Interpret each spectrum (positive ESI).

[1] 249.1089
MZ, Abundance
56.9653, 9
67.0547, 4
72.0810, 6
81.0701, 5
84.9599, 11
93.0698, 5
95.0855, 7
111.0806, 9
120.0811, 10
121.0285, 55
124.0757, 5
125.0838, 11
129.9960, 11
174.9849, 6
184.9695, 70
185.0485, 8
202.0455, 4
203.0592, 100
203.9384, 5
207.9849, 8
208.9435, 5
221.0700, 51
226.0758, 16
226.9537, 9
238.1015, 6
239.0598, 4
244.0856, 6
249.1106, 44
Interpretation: Tentative composition C12H18NaO4+. This ion alone may not settle the call. Some main peaks are unassigned, so the spectrum may be mixed. Retention 209 s.

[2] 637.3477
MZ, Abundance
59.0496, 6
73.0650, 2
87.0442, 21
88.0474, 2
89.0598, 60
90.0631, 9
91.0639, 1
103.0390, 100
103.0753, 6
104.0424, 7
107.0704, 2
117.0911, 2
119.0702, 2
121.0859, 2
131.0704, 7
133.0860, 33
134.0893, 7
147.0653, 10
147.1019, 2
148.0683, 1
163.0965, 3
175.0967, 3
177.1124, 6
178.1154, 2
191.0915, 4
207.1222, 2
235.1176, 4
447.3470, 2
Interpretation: By mass alone: 131.0704 C6H11O3+, 103.0390 C4H7O3+, 89.0598 C4H9O2+, 87.0442 C4H7O2+, 59.0496 C3H7O+. Often a marker: 89.0598 (polyethylene glycol unit); isomers are possible. Retention 189 s.

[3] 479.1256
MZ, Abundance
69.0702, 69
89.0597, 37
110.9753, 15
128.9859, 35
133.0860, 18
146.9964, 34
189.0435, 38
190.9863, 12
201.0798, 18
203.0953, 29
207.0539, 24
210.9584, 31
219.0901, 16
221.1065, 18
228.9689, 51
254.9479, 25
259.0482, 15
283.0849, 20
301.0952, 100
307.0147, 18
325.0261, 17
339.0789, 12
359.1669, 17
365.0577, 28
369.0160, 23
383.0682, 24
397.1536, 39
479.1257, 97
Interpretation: Likely metal adduct ion. Retention 219 s.

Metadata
Organism or sample type: Homo sapiens
MS platform: Q Exactive
Study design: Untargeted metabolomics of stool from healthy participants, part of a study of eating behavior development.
Sample: extract: ethanol-water (9:1); method: C18 RP-UHPLC, Q Exactive, positive mode; clinical group: healthy; material: stool
Title: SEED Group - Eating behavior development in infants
